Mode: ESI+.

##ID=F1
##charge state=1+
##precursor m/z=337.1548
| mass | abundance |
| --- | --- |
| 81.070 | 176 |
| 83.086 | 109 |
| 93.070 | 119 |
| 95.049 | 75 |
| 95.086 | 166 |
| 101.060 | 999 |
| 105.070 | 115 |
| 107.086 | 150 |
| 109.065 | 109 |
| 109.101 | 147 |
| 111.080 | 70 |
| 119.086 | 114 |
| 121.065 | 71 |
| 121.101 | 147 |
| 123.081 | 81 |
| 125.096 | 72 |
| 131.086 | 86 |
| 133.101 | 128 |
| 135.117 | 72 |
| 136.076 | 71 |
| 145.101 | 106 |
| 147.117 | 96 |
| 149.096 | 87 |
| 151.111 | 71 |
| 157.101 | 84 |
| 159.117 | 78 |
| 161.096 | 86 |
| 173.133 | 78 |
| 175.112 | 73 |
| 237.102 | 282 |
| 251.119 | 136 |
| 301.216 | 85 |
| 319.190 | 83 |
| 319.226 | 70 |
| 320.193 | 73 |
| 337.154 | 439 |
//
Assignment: Tentative formulas, best first: C20H21N2O3+ 0.75. Top candidate: [M+H]+ of C20H20N2O3. Assuming C20H21N2O3+: assigned ions: 237.102 C15H13N2O+, 101.060 C5H9O2+, 81.070 C6H9+. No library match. Retention 9.5 min.

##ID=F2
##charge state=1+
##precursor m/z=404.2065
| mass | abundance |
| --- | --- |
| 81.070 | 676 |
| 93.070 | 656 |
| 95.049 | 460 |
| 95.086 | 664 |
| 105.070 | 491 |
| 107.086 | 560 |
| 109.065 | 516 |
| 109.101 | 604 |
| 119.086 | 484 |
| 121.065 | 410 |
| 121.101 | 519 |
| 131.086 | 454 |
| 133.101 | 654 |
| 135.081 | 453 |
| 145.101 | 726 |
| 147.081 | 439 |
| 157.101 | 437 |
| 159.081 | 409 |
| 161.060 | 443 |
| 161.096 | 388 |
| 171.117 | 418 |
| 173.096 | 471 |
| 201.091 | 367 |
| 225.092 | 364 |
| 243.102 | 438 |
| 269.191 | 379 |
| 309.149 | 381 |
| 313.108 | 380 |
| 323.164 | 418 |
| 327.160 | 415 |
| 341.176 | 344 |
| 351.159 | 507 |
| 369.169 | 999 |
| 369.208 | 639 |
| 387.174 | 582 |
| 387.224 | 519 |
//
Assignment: Losses from the precursor: H2O + NH3 to 369.169. Tentative composition C22H30NO6+. Retention 9.3 min.

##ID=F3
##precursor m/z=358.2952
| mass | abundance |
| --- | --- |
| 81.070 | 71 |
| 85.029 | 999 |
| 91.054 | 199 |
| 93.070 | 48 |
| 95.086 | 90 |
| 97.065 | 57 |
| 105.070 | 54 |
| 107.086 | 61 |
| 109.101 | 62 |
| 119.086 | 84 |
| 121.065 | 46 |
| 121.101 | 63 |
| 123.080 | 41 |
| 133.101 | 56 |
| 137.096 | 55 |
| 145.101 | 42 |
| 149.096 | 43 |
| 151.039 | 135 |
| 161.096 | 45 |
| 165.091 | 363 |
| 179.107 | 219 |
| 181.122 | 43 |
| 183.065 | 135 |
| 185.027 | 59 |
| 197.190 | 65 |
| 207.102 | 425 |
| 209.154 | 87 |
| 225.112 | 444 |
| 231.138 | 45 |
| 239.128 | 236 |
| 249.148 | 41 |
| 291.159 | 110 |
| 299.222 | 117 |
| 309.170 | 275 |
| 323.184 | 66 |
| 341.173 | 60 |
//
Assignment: Losses from the precursor: C3H9N to 299.222. Small ions: 95.086 C7H11+, 91.054 C7H7+, 85.029 C4H5O2+. Often a marker: 91.054 (benzyl or tropylium); isomers are possible. No confident formula. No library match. Retention 9.4 min.

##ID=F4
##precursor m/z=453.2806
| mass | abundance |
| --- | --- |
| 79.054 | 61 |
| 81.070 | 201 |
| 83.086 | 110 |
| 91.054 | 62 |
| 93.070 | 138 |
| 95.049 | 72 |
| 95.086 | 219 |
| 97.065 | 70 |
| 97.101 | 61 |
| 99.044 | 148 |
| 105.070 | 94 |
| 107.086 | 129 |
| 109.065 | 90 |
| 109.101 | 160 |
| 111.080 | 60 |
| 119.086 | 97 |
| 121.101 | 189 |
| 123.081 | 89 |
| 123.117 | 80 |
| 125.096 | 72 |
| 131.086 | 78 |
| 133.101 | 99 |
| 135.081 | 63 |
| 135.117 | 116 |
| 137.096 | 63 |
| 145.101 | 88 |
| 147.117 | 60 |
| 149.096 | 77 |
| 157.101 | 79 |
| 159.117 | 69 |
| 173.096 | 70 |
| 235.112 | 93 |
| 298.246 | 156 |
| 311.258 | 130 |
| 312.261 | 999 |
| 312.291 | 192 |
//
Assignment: Losses from the precursor: C2H8NO4P to 312.261. Tentative composition C21H43NO7P+. The selected precursor is its M+1 isotope peak. Retention 9.8 min.

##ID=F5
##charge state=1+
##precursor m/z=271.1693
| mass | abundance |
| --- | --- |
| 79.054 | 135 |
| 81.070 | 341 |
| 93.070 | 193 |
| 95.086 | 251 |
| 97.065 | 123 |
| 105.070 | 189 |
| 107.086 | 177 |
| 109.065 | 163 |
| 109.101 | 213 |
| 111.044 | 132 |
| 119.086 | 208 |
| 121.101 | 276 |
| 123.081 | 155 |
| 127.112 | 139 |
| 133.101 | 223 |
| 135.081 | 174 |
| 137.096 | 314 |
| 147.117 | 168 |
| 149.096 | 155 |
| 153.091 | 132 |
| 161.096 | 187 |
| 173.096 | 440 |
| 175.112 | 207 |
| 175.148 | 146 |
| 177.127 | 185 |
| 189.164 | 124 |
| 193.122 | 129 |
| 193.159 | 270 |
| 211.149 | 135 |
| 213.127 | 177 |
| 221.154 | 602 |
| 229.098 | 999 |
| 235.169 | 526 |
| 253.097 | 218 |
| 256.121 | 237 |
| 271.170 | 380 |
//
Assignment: Losses from the precursor: C2H4O2 to 211.149, C6H6 to 193.122. Tentative composition C18H23O2+. Retention 8.1 min.

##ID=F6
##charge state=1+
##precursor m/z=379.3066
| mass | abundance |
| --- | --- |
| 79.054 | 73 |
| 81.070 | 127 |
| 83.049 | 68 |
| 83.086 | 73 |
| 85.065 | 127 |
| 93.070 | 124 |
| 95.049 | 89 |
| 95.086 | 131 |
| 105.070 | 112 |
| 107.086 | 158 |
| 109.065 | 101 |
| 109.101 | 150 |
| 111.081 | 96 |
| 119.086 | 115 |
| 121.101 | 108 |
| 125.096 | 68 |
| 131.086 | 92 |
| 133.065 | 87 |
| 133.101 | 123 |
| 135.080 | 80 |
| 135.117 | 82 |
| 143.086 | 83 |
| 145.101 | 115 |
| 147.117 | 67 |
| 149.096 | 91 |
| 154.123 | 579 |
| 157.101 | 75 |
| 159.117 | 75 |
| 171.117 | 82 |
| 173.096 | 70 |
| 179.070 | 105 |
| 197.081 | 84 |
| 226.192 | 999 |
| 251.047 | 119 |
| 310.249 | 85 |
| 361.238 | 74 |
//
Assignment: Small ions: 154.123 C9H16NO+, 109.101 C8H13+, 107.086 C8H11+. Tentative formulas, best first: C21H39N4O2+ 0.38. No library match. Retention 9.5 min.

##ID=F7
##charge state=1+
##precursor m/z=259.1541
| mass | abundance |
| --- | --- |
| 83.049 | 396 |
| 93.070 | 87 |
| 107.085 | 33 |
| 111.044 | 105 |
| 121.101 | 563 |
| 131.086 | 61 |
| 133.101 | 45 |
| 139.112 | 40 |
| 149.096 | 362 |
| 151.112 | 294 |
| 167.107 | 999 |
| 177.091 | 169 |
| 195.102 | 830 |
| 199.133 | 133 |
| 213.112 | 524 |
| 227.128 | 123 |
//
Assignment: Losses from the precursor: CH4O to 227.128, C2H6O to 213.112, C2H4O2 to 199.133. Assigned ions: 195.102 C11H15O3+, 167.107 C10H15O2+. [M+H]+ of C13H22O5; a weak lead is dimethyl 4-oxoundecanedioate, COC(=O)CCCCCCC(=O)CCC(=O)OC or something close to it. Retention 8.2 min.
Structure candidates for C13H22O5 [M+H]+, most likely first: dimethyl 4-oxoundecanedioate, COC(=O)CCCCCCC(=O)CCC(=O)OC 0.14 | none of these 0.86

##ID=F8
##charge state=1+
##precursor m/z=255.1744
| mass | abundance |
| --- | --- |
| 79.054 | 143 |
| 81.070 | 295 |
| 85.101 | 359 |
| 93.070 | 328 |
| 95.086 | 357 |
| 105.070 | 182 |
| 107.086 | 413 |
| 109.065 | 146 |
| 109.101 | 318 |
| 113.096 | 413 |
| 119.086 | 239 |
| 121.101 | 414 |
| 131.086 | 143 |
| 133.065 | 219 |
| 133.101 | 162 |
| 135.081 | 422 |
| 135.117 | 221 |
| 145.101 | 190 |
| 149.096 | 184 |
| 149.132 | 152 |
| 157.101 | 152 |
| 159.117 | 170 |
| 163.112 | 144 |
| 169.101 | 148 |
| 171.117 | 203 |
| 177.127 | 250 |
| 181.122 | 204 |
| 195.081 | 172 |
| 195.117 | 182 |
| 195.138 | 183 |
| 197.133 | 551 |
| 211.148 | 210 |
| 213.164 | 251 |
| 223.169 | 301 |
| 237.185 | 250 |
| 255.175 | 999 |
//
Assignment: Losses from the precursor: C2H2O to 213.164, C6H6 to 177.127. Tentative composition C18H23O+. Retention 9.5 min.

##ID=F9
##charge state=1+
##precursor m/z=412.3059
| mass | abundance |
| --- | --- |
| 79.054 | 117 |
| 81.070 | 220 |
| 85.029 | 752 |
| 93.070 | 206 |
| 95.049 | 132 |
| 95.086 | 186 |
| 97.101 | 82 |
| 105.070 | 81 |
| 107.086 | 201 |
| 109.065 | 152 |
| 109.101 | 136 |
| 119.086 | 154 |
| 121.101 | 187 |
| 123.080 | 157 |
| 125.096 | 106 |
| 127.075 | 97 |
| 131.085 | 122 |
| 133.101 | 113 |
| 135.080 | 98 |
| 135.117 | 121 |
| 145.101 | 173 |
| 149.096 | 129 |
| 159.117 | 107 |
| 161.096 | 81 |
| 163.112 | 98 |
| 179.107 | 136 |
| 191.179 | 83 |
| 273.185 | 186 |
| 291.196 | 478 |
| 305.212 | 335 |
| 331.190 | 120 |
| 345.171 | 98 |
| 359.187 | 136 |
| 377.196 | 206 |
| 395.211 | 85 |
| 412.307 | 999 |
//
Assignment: Tentative composition C23H42NO5+. This scan alone may not settle the call. Retention 8.2 min.
Structure candidates for C23H38O5 [M+NH4]+, most likely first: Gemeprost, CCCCC(C)(C)C(O)C=CC1C(O)CC(=O)C1CCCCC=CC(=O)OC 0.15 | none of these 0.85

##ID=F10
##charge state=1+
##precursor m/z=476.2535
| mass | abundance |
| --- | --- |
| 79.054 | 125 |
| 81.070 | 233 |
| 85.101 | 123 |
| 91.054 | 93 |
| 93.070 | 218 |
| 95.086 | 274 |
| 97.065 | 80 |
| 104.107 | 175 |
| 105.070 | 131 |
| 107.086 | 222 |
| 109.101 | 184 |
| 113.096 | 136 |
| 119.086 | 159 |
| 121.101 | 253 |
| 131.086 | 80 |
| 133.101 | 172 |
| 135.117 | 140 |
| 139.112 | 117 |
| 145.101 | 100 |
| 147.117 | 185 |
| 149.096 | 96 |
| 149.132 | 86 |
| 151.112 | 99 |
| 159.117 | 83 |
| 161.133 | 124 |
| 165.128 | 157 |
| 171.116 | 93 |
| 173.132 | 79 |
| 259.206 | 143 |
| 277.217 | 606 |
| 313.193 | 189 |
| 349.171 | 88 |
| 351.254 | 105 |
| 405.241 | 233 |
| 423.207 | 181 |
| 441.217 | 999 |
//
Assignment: Losses from the precursor: H2O + NH3 to 441.217. Small ions: 121.101 C9H13+, 95.086 C7H11+, 81.070 C6H9+. No confident formula. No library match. Retention 9.8 min.

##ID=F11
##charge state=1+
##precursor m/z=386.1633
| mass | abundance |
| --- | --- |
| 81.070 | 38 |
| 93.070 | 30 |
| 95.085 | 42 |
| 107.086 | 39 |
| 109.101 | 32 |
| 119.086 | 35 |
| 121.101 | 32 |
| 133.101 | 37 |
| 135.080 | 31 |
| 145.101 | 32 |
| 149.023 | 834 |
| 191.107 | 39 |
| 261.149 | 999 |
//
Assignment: Fragments: 261.149 C16H21O3+, 149.023 C8H5O3+, 95.085 C7H11+. Tentative composition C18H28NO6S+. Retention 9.6 min.

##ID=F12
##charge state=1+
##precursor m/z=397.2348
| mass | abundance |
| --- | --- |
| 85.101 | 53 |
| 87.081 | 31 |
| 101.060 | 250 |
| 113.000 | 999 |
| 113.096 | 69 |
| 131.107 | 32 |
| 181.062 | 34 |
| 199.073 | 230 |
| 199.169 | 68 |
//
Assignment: Small ions: 113.096 C7H13O+, 101.060 C5H9O2+, 85.101 C6H13+. Tentative formulas, best first: C18H38O7P+ 0.69; C23H34NaO4+ 0.21. Top candidate: [M+H]+ of C18H37O7P. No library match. Retention 8.9 min.

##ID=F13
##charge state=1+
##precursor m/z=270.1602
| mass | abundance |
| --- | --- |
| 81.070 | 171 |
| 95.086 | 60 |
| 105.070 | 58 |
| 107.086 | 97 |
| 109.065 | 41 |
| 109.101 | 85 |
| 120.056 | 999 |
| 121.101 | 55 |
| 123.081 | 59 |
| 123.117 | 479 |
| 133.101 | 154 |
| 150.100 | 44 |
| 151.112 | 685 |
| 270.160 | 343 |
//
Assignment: C16H20N3O+; most likely C16H19N3O as [M+H]+. No structure assigned. Retention 9.4 min.

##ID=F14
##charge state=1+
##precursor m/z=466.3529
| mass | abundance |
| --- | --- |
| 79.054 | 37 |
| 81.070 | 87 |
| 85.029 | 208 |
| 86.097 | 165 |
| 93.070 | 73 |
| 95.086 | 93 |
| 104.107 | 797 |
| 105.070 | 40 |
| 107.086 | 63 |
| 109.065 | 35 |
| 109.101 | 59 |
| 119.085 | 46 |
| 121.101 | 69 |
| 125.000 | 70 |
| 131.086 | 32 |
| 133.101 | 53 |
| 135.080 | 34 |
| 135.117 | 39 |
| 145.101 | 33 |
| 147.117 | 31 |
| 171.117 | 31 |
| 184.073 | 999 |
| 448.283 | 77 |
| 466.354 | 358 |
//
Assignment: Small ions: 104.107 C5H14NO+, 86.097 C5H12N+, 85.029 C4H5O2+. Often a marker: 104.107 (choline); isomers are possible. No confident formula. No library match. Retention 9.4 min.

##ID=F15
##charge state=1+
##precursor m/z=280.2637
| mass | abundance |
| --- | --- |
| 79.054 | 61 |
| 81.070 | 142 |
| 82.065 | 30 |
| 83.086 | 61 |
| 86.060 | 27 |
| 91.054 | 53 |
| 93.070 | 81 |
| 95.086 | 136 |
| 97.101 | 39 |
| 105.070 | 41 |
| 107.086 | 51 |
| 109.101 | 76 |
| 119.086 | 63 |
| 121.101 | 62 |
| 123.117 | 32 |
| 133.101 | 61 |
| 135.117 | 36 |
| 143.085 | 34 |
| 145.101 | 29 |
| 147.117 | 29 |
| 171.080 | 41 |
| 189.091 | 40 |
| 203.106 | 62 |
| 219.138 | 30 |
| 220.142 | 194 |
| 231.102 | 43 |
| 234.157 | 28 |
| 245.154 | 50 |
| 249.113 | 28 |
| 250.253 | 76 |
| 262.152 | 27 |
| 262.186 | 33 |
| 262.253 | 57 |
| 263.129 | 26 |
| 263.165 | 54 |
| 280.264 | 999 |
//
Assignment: Losses from the precursor: H2O to 262.253, CH2O to 250.253. Main product ions: 95.086 C7H11+, 81.070 C6H9+. Tentative composition C18H34NO+. Retention 9.5 min.

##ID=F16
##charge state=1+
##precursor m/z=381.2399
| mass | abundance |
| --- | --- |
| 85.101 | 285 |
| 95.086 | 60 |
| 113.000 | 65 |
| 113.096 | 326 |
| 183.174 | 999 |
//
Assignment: Small ions: 113.096 C7H13O+, 95.086 C7H11+, 85.101 C6H13+. Tentative formulas, best first: C18H38O6P+ 0.33; C23H34NaO3+ 0.10. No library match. Retention 8.7 min.

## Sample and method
Source given for the study: environmental samples
Acquired on: Q Exactive
Preparation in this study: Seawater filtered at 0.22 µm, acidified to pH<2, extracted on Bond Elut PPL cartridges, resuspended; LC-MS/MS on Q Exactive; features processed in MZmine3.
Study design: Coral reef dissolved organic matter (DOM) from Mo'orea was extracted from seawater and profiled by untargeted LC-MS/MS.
Method: Q Exactive LC-MS/MS, PPL extract
Material: seawater DOM (PPL extract)
Setting: coral reef, Mo'orea
Data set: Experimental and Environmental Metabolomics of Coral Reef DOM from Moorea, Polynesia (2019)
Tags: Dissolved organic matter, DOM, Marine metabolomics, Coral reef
